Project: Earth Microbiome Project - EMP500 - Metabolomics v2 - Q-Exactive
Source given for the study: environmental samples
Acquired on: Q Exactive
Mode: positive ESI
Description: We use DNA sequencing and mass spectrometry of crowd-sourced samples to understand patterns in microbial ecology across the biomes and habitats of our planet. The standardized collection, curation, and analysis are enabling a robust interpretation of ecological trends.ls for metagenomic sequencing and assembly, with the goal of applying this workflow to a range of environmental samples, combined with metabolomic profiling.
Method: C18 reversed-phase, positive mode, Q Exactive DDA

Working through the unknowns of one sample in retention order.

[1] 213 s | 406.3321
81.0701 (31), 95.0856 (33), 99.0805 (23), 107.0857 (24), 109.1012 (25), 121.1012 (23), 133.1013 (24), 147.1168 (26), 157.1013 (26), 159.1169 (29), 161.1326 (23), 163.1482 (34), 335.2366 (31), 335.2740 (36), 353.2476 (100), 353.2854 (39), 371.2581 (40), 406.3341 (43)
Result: Ion formula C25H44NO3+; adduct and structure open.
Fragment ions: 406.3341 = C25H44NO3+ (precursor); 335.2740 = C25H35+ (loss of H9NO3); 163.1482 = C12H19+; 161.1326 = C12H17+; 159.1169 = C12H15+; 157.1013 = C12H13+; 147.1168 = C11H15+; 133.1013 = C10H13+; 109.1012 = C8H13+; 107.0857 = C8H11+; 99.0805 = C6H11O+; 95.0856 = C7H11+; 81.0701 = C6H9+

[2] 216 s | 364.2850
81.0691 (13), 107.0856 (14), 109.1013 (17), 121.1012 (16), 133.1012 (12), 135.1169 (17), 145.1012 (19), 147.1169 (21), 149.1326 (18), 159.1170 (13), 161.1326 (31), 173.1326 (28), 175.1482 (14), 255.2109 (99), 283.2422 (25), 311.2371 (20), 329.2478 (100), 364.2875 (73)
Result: Neutral losses: H2O + NH3 to 329.2478. Tentative formulas, best first: C22H38NO3+ (score 0.90, explains 96%). If right, neutral C22H37NO3, [M+H]+. Assuming C22H38NO3+: main product ions: 329.2478 C22H33O2+, 311.2371 C22H31O+, 283.2422 C21H31+, 255.2109 C19H27+, 175.1482 C13H19+, 173.1326 C13H17+, 161.1326 C12H17+, 159.1170 C12H15+, 149.1326 C11H17+, 147.1169 C11H15+, 145.1012 C11H13+, 135.1169 C10H15+, 133.1012 C10H13+, 109.1013 C8H13+, 107.0856 C8H11+, 81.0691 C6H9+. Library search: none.

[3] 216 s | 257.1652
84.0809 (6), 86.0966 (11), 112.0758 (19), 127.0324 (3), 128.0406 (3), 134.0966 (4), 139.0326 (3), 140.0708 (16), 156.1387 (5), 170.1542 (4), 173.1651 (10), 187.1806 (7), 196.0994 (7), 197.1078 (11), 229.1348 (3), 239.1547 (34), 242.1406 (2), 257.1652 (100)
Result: Ion C16H21N2O+, likely [M+H]+ of C16H20N2O; structure open.
Fragment ions: 257.1652 = C16H21N2O+ (precursor); 239.1547 = C16H19N2+ (loss of H2O); 197.1078 = C13H13N2+ (loss of C3H8O); 196.0994 = C13H12N2+•; 134.0966 = C9H12N+; 112.0758 = C6H10NO+; 86.0966 = C5H12N+; 84.0809 = C5H10N+

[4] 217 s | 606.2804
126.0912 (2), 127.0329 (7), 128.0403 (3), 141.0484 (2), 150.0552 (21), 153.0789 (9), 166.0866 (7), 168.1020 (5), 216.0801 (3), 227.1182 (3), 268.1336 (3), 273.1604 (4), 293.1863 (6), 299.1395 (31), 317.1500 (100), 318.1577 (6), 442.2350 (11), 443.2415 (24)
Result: By mass alone: 168.1020 C9H14NO2+, 166.0866 C9H12NO2+. Formula: undetermined. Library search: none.

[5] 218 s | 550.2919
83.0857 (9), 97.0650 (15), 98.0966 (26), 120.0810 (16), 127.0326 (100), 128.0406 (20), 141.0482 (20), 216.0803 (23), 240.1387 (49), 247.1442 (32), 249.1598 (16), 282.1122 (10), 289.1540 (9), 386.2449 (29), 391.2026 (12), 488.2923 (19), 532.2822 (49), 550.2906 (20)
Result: Neutral losses: H2O to 532.2822. By mass alone: 120.0810 C8H10N+, 98.0966 C6H12N+, 97.0650 C6H9O+, 83.0857 C6H11+. Often a marker: 120.0810 (phenylalanine immonium); isomers are possible. Formula: undetermined. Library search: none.

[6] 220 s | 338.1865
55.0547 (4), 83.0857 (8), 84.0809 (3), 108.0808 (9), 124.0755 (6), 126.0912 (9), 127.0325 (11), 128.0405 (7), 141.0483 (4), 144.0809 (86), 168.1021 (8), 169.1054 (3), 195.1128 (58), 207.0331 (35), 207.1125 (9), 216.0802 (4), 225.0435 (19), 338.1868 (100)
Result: Ion C20H24N3O2+, likely [M+H]+ of C20H23N3O2; structure open.
Chance of each structure for C20H23N3O2 [M+H]+: 0.14 CC1OC=C(C(N)=O)C2CC3c4[nH]c5ccccc5c4CCN3CC12; 0.86 other
Fragment ions: 338.1868 = C20H24N3O2+ (precursor); 207.1125 = C11H15N2O2+; 195.1128 = C10H15N2O2+; 168.1021 = C9H14NO2+; 144.0809 = C10H10N+; 126.0912 = C7H12NO+; 124.0755 = C7H10NO+; 108.0808 = C7H10N+; 83.0857 = C6H11+; 55.0547 = C4H7+

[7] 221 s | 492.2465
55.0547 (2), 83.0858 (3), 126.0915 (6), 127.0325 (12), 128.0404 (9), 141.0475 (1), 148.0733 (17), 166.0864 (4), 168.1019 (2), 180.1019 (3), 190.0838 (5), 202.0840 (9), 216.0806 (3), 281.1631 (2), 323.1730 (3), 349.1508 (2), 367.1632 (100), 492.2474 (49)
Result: Best ion formula, uncertain: C26H35N3NaO5+.
Fragment ions: 492.2474 = C26H35N3NaO5+ (precursor); 367.1632 = C19H24N2NaO4+; 202.0840 = C10H13NNaO2+; 190.0838 = C9H13NNaO2+; 166.0864 = C9H12NO2+; 148.0733 = C7H11NNaO+; 126.0915 = C7H12NO+

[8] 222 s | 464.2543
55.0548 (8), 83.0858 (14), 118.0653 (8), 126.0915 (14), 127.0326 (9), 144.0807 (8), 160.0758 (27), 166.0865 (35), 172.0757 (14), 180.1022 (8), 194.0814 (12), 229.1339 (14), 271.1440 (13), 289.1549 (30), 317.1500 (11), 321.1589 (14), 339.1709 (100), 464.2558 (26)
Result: Best ion formula, uncertain: C27H34N3O4+.
Fragment ions: 464.2558 = C27H34N3O4+ (precursor); 339.1709 = C20H23N2O3+; 321.1589 = C20H21N2O2+; 317.1500 = C17H21N2O4+; 289.1549 = C16H21N2O3+; 271.1440 = C16H19N2O2+; 229.1339 = C14H17N2O+; 194.0814 = C10H12NO3+; 180.1022 = C10H14NO2+; 172.0757 = C11H10NO+; 166.0865 = C9H12NO2+; 160.0758 = C10H10NO+; 144.0807 = C10H10N+; 126.0915 = C7H12NO+; 118.0653 = C8H8N+; 83.0858 = C6H11+; 55.0548 = C4H7+
